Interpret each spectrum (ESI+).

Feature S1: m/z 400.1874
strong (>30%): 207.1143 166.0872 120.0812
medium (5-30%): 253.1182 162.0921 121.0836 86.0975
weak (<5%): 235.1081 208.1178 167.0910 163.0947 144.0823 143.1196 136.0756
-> Likely Phe-Ser-Phe, NC(Cc1ccccc1)C(=O)NC(CO)C(=O)NC(Cc1ccccc1)C(=O)O or a close isomer (C21H25N3O5, [M+H]+). Likely class: Polypeptides. Retention time: 4.0 min.
Annotated peaks: 86.0975 C5H12N+ | 120.0812 C8H10N+ | 136.0756 C8H10NO+ | 162.0921 C10H12NO+ | 166.0872 C9H12NO2+ | 207.1143 C11H15N2O2+ | 235.1081 C12H15N2O3+ | 253.1182 C12H17N2O4+
Ranked candidates for C21H25N3O5 [M+H]+: Phe-Ser-Phe, NC(Cc1ccccc1)C(=O)NC(CO)C(=O)NC(Cc1ccccc1)C(=O)O (0.75) | not listed (0.25)

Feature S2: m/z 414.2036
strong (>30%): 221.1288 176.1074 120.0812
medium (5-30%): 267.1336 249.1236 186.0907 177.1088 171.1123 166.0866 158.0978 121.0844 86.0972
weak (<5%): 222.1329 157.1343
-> Likely Phe-Thr-Phe, CC(O)C(NC(=O)C(N)Cc1ccccc1)C(=O)NC(Cc1ccccc1)C(=O)O or a close isomer (C22H27N3O5, [M+H]+). Likely class: Polypeptides. Retention time: 4.0 min.
Annotated peaks: 86.0972 C5H12N+ | 120.0812 C8H10N+ | 157.1343 C8H17N2O+ | 158.0978 C11H12N+ | 166.0866 C9H12NO2+ | 171.1123 C8H15N2O2+ | 176.1074 C11H14NO+ | 221.1288 C12H17N2O2+ | 249.1236 C13H17N2O3+
Ranked candidates for C22H27N3O5 [M+H]+: Phe-Thr-Phe, CC(O)C(NC(=O)C(N)Cc1ccccc1)C(=O)NC(Cc1ccccc1)C(=O)O (0.72) | not listed (0.28)

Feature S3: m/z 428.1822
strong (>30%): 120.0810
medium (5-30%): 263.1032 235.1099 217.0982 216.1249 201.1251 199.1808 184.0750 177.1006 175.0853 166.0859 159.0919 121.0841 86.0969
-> Tentatively Phe-Asp-Phe, NC(Cc1ccccc1)C(=O)NC(CC(=O)O)C(=O)NC(Cc1ccccc1)C(=O)O or a related isomer (C22H25N3O6, [M+H]+). Retention time: 4.0 min.
Annotated peaks: 86.0969 C5H12N+ | 120.0810 C8H10N+ | 159.0919 C10H11N2+ | 166.0859 C9H12NO2+ | 217.0982 C12H13N2O2+ | 263.1032 C13H15N2O4+
Ranked candidates for C22H25N3O6 [M+H]+: Phe-Asp-Phe, NC(Cc1ccccc1)C(=O)NC(CC(=O)O)C(=O)NC(Cc1ccccc1)C(=O)O (0.63) | not listed (0.37)

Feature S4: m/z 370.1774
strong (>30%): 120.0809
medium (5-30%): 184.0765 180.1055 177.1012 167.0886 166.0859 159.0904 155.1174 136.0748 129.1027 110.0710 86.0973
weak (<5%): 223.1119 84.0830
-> Likely Phe-Gly-Phe, NC(Cc1ccccc1)C(=O)NCC(=O)NC(Cc1ccccc1)C(=O)O or a close isomer (C20H23N3O4, [M+H]+). Retention time: 4.1 min.
Annotated peaks: 86.0973 C5H12N+ | 110.0710 C5H8N3+ | 120.0809 C8H10N+ | 129.1027 C6H13N2O+ | 155.1174 C8H15N2O+ | 166.0859 C9H12NO2+ | 184.0765 C12H10NO+ | 223.1119 C16H15O+
Ranked candidates for C20H23N3O4 [M+H]+: Phe-Gly-Phe, NC(Cc1ccccc1)C(=O)NCC(=O)NC(Cc1ccccc1)C(=O)O (0.74) | not listed (0.26)

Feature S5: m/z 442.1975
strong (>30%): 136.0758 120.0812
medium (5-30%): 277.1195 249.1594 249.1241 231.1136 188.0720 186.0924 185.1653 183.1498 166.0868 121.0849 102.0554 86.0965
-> Tentatively Glu-Phe-Phe, NC(CCC(=O)O)C(=O)NC(Cc1ccccc1)C(=O)NC(Cc1ccccc1)C(=O)O or a related isomer (C23H27N3O6, [M+H]+). Retention time: 4.1 min.
Annotated peaks: 86.0965 C5H12N+ | 102.0554 C4H8NO2+ | 120.0812 C8H10N+ | 136.0758 C8H10NO+ | 166.0868 C9H12NO2+ | 183.1498 C10H19N2O+ | 185.1653 C10H21N2O+ | 186.0924 C12H12NO+ | 188.0720 C11H10NO2+ | 231.1136 C13H15N2O2+ | 249.1241 C13H17N2O3+ | 277.1195 C14H17N2O4+
Ranked candidates for C23H27N3O6 [M+H]+: Glu-Phe-Phe, NC(CCC(=O)O)C(=O)NC(Cc1ccccc1)C(=O)NC(Cc1ccccc1)C(=O)O (0.09) | Phe-Glu-Phe, NC(Cc1ccccc1)C(=O)NC(CCC(=O)O)C(=O)NC(Cc1ccccc1)C(=O)O (0.05) | not listed (0.86)

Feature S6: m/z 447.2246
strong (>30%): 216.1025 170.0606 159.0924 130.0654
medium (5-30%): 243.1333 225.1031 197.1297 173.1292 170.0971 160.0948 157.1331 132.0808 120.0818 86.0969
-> Ion C22H31N4O6+, likely [M+H]+ of C22H30N4O6; structure open. Retention time: 4.1 min.
Annotated peaks: 86.0969 C5H12N+ | 120.0818 C8H10N+ | 130.0654 C9H8N+ | 132.0808 C9H10N+ | 157.1331 C8H17N2O+ | 159.0924 C10H11N2+ | 170.0606 C11H8NO+ | 170.0971 C12H12N+ | 173.1292 C8H17N2O2+ | 197.1297 C10H17N2O2+ | 216.1025 C13H14NO2+ | 225.1031 C14H13N2O+
Ranked candidates for C22H30N4O6 [M+H]+: CC(C)CC(NC(=O)C(CCC(=O)O)NC(=O)C(N)Cc1c[nH]c2ccccc12)C(=O)O (0.13) | CCC(C)C(NC(=O)C(CCC(=O)O)NC(=O)C(N)Cc1c[nH]c2ccccc12)C(=O)O (0.07) | not listed (0.80)

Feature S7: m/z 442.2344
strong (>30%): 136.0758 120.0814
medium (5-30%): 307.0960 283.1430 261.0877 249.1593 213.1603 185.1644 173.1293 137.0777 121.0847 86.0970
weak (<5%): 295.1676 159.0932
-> Ion C24H32N3O5+, likely [M+H]+ of C24H31N3O5; structure open. Likely class: Carboxylic acids and derivatives. Retention time: 4.2 min.
Annotated peaks: 86.0970 C5H12N+ | 120.0814 C8H10N+ | 136.0758 C8H10NO+ | 173.1293 C8H17N2O2+ | 185.1644 C10H21N2O+ | 213.1603 C11H21N2O2+ | 261.0877 C13H13N2O4+
Ranked candidates for C24H31N3O5 [M+H]+: Tyr-Phe-Leu, CC(C)CC(NC(=O)C(Cc1ccccc1)NC(=O)C(N)Cc1ccc(O)cc1)C(=O)O (0.09) | Phe-Tyr-Leu, CC(C)CC(NC(=O)C(Cc1ccc(O)cc1)NC(=O)C(N)Cc1ccccc1)C(=O)O (0.08) | Phe-Tyr-Ile, CCC(C)C(NC(=O)C(Cc1ccc(O)cc1)NC(=O)C(N)Cc1ccccc1)C(=O)O (0.06) | Tyr-Phe-Ile, CCC(C)C(NC(=O)C(Cc1ccccc1)NC(=O)C(N)Cc1ccc(O)cc1)C(=O)O (0.04) | not listed (0.73)

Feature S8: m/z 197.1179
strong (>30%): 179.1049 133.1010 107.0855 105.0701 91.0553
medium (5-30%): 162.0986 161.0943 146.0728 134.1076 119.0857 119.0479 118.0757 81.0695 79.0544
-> [M+H]+ of C11H16O3, probably Loliolide, CC1(C)CC(O)CC2(C)OC(=O)C=C12. Retention time: 4.2 min.
Annotated peaks: 79.0544 C6H7+ | 81.0695 C6H9+ | 91.0553 C7H7+ | 105.0701 C8H9+ (loss of C3H8O3) | 107.0855 C8H11+ (loss of C3H6O3) | 119.0857 C9H11+ (loss of C2H6O3) | 133.1010 C10H13+ (loss of CH2O2 + H2O)
Ranked candidates for C11H16O3 [M+H]+: Loliolide, CC1(C)CC(O)CC2(C)OC(=O)C=C12 (0.85) | not listed (0.15)

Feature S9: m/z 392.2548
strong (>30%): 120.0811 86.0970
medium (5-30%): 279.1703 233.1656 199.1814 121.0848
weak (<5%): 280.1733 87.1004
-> Tentatively Phe-Leu-Ile, CCC(C)C(NC(=O)C(CC(C)C)NC(=O)C(N)Cc1ccccc1)C(=O)O or a related isomer (C21H33N3O4, [M+H]+). Retention time: 4.2 min.
Annotated peaks: 86.0970 C5H12N+ | 120.0811 C8H10N+ | 199.1814 C11H23N2O+ | 233.1656 C14H21N2O+ | 279.1703 C15H23N2O3+

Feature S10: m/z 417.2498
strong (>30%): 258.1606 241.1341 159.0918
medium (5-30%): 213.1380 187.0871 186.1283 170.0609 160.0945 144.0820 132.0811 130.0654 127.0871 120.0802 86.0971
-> Tentatively CCC(C)C(NC(=O)C(NC(=O)C(N)Cc1c[nH]c2ccccc12)C(C)C)C(=O)O or a related isomer (C22H32N4O4, [M+H]+). Retention time: 4.3 min.
Annotated peaks: 86.0971 C5H12N+ | 120.0802 C8H10N+ | 127.0871 C6H11N2O+ | 130.0654 C9H8N+ | 132.0811 C9H10N+ | 144.0820 C10H10N+ | 159.0918 C10H11N2+ | 170.0609 C11H8NO+ | 186.1283 C13H16N+ | 187.0871 C11H11N2O+ | 241.1341 C15H17N2O+ | 258.1606 C15H20N3O+
Ranked candidates for C22H32N4O4 [M+H]+: CCC(C)C(NC(=O)C(NC(=O)C(N)Cc1c[nH]c2ccccc12)C(C)C)C(=O)O (0.37) | CC(C)CC(NC(=O)C(NC(=O)C(N)Cc1c[nH]c2ccccc12)C(C)C)C(=O)O (0.17) | not listed (0.46)

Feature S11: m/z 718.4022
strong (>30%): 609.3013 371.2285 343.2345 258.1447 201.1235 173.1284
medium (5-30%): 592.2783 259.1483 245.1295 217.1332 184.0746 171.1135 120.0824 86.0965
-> Low-mass fragments fit 171.1135 C8H15N2O2+, 86.0965 C5H12N+. Retention time: 4.4 min.

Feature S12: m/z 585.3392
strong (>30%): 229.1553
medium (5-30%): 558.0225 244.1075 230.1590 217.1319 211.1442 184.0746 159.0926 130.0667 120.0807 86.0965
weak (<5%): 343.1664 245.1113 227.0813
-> Low-mass fragments fit 159.0926 C10H11N2+, 120.0807 C8H10N+, 86.0965 C5H12N+. Retention time: 4.6 min.

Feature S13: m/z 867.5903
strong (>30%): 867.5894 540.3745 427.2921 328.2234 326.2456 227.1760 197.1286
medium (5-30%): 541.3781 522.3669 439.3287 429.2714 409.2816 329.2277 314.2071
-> Ion C43H79N8O10+, likely [M+H]+ of C43H78N8O10; structure open. Retention time: 4.7 min.
Annotated peaks: 197.1286 C10H17N2O2+ | 227.1760 C12H23N2O2+ | 314.2071 C13H26N6O3+• | 326.2456 C17H32N3O3+ | 328.2234 C16H30N3O4+ | 867.5894 C43H79N8O10+ (precursor)

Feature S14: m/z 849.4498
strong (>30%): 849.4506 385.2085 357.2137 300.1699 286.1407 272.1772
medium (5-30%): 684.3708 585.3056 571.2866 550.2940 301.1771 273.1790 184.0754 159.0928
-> Tentatively CCC(C)C(NC(=O)C(N)Cc1c[nH]c2ccccc12)C(=O)NC(CC(C)C)C(=O)NCC(=O)NC(CC(=O)O)C(=O)NC(C(=O)NC(Cc1ccccc1)C(=O)O)C(C)C or a related isomer (C43H60N8O10, [M+H]+). Likely class: Polypeptides. Retention time: 4.8 min.
Annotated peaks: 159.0928 C10H11N2+ | 184.0754 C12H10NO+ | 272.1772 C16H22N3O+ | 286.1407 C12H20N3O5+

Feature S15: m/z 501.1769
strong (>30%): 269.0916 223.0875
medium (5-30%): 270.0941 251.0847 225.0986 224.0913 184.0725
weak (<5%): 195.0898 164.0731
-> [M+H]+ of C27H24N4O6; best candidate, uncertain: Cc1nc2ccc3ccc(CNc4ccc5c(c4)CN(C(CCC(=O)O)C(=O)O)C5=O)cc3c2c(=O)[nH]1. Retention time: 4.9 min.
Annotated peaks: 184.0725 C7H10N3O3+ | 223.0875 C14H11N2O+ | 225.0986 C9H13N4O3+

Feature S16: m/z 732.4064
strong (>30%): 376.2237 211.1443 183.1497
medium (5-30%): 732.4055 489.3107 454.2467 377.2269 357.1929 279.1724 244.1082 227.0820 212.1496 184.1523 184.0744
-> Ion C39H54N7O7+, likely [M+H]+ of C39H53N7O7; structure open. Retention time: 4.9 min.
Annotated peaks: 183.1497 C10H19N2O+ | 211.1443 C11H19N2O2+ | 227.0820 C13H11N2O2+ | 244.1082 C13H14N3O2+ | 376.2237 C20H30N3O4+ | 454.2467 C24H32N5O4+ | 732.4055 C39H54N7O7+ (precursor)

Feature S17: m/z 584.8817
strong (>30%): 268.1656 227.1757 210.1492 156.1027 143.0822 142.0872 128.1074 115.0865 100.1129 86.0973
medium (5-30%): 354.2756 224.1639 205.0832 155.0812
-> Low-mass fragments fit 156.1027 C8H14NO2+, 143.0822 C6H11N2O2+, 142.0872 C7H12NO2+, 128.1074 C7H14NO+, 115.0865 C5H11N2O+, 100.1129 C6H14N+. Retention time: 5.1 min.

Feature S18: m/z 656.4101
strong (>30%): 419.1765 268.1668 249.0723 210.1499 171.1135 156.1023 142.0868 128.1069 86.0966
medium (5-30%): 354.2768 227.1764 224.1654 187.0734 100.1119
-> Low-mass fragments fit 171.1135 C8H15N2O2+, 156.1023 C8H14NO2+, 142.0868 C7H12NO2+, 128.1069 C7H14NO+, 100.1119 C6H14N+, 86.0966 C5H12N+. Retention time: 5.1 min.

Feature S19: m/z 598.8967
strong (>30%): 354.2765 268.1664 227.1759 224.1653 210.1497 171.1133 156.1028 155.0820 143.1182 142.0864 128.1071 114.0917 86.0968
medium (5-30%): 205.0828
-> Low-mass fragments fit 171.1133 C8H15N2O2+, 156.1028 C8H14NO2+, 155.0820 C7H11N2O2+, 143.1182 C7H15N2O+, 142.0864 C7H12NO2+, 128.1071 C7H14NO+, 114.0917 C6H12NO+, 86.0968 C5H12N+. Retention time: 5.2 min.

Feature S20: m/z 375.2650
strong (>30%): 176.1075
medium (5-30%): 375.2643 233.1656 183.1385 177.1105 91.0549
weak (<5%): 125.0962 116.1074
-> Ion C22H35N2O3+, likely [M+H]+ of C22H34N2O3; structure open. Likely class: Benzene and substituted derivatives. Retention time: 5.2 min.
Annotated peaks: 91.0549 C7H7+ | 125.0962 C8H13O+ | 176.1075 C11H14NO+ | 183.1385 C11H19O2+ | 233.1656 C14H21N2O+ | 375.2643 C22H35N2O3+ (precursor)

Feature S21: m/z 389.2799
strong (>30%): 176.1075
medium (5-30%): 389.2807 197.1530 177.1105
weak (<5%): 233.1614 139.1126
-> Tentative composition C23H37N2O3+. Retention time: 5.4 min.
Annotated peaks: 176.1075 C11H14NO+ | 389.2807 C23H37N2O3+ (precursor)

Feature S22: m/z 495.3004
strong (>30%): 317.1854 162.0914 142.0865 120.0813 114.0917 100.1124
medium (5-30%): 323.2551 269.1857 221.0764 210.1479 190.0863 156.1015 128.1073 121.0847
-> Low-mass fragments fit 162.0914 C10H12NO+, 142.0865 C7H12NO2+, 128.1073 C7H14NO+, 120.0813 C8H10N+, 114.0917 C6H12NO+, 100.1124 C6H14N+. Retention time: 5.8 min.

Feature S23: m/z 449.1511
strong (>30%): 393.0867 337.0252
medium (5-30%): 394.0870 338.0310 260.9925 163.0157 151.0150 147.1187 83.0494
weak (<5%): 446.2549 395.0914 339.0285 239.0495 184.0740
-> [M+H]+ of C19H30O8P2; best candidate, uncertain: CC(C)(C)c1ccc(OP2(=O)OCC3(COP(=O)(O)OC3)CO2)c(C(C)(C)C)c1. Retention time: 5.9 min.
Annotated peaks: 83.0494 C5H7O+ | 151.0150 C4H8O4P+ | 163.0157 C5H8O4P+ | 260.9925 C5H11O8P2+ | 337.0252 C11H15O8P2+ | 393.0867 C15H23O8P2+ (loss of C4H8)
Ranked candidates for C19H30O8P2 [M+H]+: CC(C)(C)c1ccc(OP2(=O)OCC3(COP(=O)(O)OC3)CO2)c(C(C)(C)C)c1 (0.50) | not listed (0.50)

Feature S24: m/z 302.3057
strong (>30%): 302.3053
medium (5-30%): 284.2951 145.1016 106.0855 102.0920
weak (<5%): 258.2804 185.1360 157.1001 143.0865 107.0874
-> Composition C18H40NO2+; not identified further. Retention time: 5.9 min.

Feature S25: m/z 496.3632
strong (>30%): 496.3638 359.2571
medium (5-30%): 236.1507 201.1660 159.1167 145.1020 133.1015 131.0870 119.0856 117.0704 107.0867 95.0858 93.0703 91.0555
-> Low-mass fragments fit 145.1020 C11H13+, 133.1015 C10H13+, 119.0856 C9H11+, 117.0704 C9H9+, 95.0858 C7H11+, 93.0703 C7H9+. Retention time: 6.2 min.

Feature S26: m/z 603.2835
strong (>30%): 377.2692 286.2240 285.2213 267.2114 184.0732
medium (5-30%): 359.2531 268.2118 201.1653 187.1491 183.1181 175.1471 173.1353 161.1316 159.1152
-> Unassigned. Retention time: 6.8 min.

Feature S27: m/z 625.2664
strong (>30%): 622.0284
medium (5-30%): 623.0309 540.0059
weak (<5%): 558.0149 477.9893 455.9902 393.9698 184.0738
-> Tentative composition C29H46NaO11S+. Another ion of the same compound would help confirm this. Some main peaks are unassigned, so the spectrum may be mixed. Retention time: 6.9 min.

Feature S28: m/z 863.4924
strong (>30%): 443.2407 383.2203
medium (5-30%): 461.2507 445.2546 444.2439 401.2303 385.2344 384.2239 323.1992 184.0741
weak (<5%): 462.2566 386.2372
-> Tentative composition C48H72NaO12+. Retention time: 7.0 min.
Annotated peaks: 323.1992 C20H28NaO2+ | 383.2203 C22H32NaO4+ | 401.2303 C22H34NaO5+ | 443.2407 C24H36NaO6+ | 445.2546 C33H33O+

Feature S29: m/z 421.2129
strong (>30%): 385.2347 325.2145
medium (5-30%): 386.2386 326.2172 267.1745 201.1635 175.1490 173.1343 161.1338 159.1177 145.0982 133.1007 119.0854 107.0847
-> Low-mass fragments fit 159.1177 C12H15+, 119.0854 C9H11+. Retention time: 7.0 min.

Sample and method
Sample origin: Kyphosus
MS platform: maXis
Study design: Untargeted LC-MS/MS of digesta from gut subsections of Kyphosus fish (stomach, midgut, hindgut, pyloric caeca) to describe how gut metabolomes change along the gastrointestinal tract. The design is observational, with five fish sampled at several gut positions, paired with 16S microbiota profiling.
Extract: 50% MeOH/H2O
Material: gut digesta
Method: polar C18, ESI positive, DDA, maXis HD
Gut section: stomach
Title: Fishgut Samples from Kona June 2019
Tags: fish, gut, GI tract, pyloric caecum, stomach
Repository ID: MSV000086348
